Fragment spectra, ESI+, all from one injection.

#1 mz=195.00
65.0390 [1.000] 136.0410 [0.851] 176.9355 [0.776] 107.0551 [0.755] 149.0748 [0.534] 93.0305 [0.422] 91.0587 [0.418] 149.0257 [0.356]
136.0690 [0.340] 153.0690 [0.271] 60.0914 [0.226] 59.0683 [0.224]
Likely inorganic or metal-containing ion. A better scan would help confirm this. Estimated probability 0.78. RT 2.1 min.

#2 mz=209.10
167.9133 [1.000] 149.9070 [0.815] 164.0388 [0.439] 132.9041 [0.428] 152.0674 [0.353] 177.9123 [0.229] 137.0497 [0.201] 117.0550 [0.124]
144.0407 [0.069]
Likely inorganic or metal-containing ion. Estimated probability 0.80. RT 2.1 min.

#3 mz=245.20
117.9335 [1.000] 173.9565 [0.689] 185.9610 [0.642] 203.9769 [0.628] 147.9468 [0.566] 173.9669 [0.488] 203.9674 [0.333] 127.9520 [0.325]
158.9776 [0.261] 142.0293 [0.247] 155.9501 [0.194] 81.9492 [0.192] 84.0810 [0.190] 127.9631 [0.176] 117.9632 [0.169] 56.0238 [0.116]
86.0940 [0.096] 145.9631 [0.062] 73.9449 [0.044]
Likely inorganic or metal-containing ion. Estimated probability 0.80. RT 2.1 min.

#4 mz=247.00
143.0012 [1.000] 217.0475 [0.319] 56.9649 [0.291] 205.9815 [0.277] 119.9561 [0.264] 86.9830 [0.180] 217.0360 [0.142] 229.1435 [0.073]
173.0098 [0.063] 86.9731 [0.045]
Likely inorganic or metal-containing ion. A better scan would help confirm this. Estimated probability 0.78. RT 2.1 min.

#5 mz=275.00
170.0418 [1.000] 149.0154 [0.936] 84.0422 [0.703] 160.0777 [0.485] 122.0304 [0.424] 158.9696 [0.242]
Likely inorganic or metal-containing ion. A better scan would help confirm this. Estimated probability 0.78. RT 2.1 min.

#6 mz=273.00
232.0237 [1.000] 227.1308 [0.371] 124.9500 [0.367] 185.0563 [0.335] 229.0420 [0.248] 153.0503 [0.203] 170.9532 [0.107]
Likely inorganic or metal-containing ion. A better scan would help confirm this. Estimated probability 0.78. RT 2.1 min.

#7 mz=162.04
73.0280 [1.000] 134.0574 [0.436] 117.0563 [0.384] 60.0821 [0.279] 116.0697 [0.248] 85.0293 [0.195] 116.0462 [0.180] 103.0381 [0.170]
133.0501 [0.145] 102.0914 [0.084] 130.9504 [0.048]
By mass alone: 73.0280 C3H5O2+. No formula scored well. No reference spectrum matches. RT 2.1 min.

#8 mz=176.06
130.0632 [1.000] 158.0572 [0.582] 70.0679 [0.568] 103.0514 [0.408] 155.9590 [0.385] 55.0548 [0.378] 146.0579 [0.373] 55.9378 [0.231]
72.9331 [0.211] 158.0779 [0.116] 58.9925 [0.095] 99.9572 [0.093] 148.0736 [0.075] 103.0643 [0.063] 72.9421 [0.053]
Likely inorganic or metal-containing ion. A better scan would help confirm this. Estimated probability 0.78. RT 2.1 min.

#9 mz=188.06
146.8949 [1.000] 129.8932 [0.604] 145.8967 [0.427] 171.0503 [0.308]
Likely inorganic or metal-containing ion. A better scan would help confirm this. Estimated probability 0.78. RT 2.1 min.

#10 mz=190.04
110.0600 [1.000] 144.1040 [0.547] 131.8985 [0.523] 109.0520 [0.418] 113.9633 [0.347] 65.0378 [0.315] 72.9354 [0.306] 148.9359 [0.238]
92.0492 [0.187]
Likely inorganic or metal-containing ion. A better scan would help confirm this. Estimated probability 0.78. RT 2.1 min.

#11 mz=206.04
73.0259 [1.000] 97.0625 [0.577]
Likely inorganic or metal-containing ion. A better scan would help confirm this. Estimated probability 0.78. RT 2.1 min.

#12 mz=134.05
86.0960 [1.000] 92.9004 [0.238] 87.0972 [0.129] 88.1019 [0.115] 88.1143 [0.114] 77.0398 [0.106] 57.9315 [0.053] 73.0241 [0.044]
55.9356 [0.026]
Likely inorganic or metal-containing ion. A better scan would help confirm this. Estimated probability 0.78. RT 2.1 min.

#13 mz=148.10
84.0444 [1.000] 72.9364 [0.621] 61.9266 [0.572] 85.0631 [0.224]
Likely inorganic or metal-containing ion. A better scan would help confirm this. Estimated probability 0.78. RT 2.1 min.

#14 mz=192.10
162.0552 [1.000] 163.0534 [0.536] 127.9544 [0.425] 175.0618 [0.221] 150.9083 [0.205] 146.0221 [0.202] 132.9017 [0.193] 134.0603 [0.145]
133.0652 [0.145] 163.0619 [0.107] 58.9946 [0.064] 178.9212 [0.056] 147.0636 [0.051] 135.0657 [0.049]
Likely inorganic or metal-containing ion. A better scan would help confirm this. Estimated probability 0.78. RT 2.1 min.

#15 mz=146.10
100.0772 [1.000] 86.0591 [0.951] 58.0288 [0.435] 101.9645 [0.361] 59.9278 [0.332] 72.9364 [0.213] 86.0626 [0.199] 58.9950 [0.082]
Likely inorganic or metal-containing ion. A better scan would help confirm this. Estimated probability 0.78. RT 2.1 min.

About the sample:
Organism: Mus musculus
Mass spectrometer: ABI Sciex 5600 TripleTOF
Treatment: none (chow diet)
Genotype: wild type
Material: serum
Study: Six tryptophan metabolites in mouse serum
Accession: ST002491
